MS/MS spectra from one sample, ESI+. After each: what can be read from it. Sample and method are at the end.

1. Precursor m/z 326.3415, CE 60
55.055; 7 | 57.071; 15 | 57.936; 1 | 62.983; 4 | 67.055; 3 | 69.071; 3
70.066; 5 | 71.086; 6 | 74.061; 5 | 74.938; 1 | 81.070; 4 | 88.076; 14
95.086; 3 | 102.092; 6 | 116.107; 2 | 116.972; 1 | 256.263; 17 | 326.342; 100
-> Composition C21H44NO+; not identified further. tR 774 s.

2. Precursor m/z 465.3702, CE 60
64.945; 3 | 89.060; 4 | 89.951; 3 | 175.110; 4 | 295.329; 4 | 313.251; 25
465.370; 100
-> Likely formula C30H50O2 ([M+Na]+, ion C30H50NaO2+). This ion alone may not settle the call. tR 781 s.

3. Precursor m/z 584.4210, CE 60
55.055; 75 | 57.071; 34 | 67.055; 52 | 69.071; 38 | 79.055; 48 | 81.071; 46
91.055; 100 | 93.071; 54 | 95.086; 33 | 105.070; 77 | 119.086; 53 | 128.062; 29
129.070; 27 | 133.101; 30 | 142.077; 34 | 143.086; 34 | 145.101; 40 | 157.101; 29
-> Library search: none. No confident formula. By mass alone: 143.086 C11H11+, 119.086 C9H11+, 105.070 C8H9+, 93.071 C7H9+, 91.055 C7H7+, 81.071 C6H9+, 79.055 C6H7+, 69.071 C5H9+. tR 779 s.

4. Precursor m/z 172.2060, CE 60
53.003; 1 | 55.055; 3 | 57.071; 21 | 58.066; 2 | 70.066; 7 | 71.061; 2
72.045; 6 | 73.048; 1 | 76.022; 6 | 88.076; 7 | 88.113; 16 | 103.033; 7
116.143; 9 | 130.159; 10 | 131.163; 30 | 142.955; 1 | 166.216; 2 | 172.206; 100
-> Likely formula C11H25N ([M+H]+, ion C11H26N+). tR 774 s.

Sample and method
Source: Rattus norvegicus
Acquired on: Thermo Q Exactive Orbitrap
Sample: health: CCl4-induced liver fibrosis; material: feces; treatment: Rhododendron molle extract; dose: 0.315 g/kg body weight; time: 2 weeks; sample source: RM
Dataset: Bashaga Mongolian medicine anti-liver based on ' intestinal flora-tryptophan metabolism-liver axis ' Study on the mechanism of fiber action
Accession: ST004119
